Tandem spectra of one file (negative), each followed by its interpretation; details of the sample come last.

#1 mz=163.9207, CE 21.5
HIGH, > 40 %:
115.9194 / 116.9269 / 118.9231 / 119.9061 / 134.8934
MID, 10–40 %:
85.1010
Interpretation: Reads as inorganic or metal-containing ion. The spectrum may be mixed. Elutes at 306 s.

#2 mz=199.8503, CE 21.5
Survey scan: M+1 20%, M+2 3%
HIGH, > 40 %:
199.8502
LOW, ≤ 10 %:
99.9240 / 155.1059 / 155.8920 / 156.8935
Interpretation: Reads as inorganic or metal-containing ion. Elutes at 306 s.

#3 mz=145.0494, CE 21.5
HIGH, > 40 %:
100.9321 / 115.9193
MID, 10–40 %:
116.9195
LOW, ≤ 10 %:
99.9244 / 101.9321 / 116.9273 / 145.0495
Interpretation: Reads as inorganic or metal-containing ion. The spectrum may be mixed. Elutes at 306 s.

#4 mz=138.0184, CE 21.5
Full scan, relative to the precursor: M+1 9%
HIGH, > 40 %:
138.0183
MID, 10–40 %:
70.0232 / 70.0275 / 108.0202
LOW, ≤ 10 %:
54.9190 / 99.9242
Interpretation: Reads as inorganic or metal-containing ion. This scan alone may not settle the call. Elutes at 307 s.

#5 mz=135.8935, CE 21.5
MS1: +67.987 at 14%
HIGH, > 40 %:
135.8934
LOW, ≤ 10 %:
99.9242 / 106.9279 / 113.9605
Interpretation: Reads as inorganic or metal-containing ion. This scan alone may not settle the call. Elutes at 307 s.

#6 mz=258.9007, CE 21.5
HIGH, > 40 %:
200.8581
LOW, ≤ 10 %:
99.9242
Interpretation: Reads as inorganic or metal-containing ion. This scan alone may not settle the call. Elutes at 307 s.

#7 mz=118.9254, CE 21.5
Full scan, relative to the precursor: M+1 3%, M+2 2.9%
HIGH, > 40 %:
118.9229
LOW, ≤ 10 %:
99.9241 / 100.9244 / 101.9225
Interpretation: Reads as inorganic or metal-containing ion. Elutes at 308 s.

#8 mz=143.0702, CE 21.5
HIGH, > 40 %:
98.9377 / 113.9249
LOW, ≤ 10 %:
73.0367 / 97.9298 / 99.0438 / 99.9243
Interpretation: Reads as inorganic or metal-containing ion. The spectrum may be mixed. Elutes at 308 s.

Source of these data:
Organism: Solanum lycopersicum
MS platform: Thermo Q Exactive Plus Orbitrap
Study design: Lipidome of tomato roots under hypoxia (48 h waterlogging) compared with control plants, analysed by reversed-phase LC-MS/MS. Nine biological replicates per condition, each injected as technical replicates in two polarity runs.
Method: C30 reversed phase, negative mode
Material: roots
Treatment: hypoxia (48 h waterlogging)
Extract: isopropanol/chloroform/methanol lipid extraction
Strain: Moneymaker
Title: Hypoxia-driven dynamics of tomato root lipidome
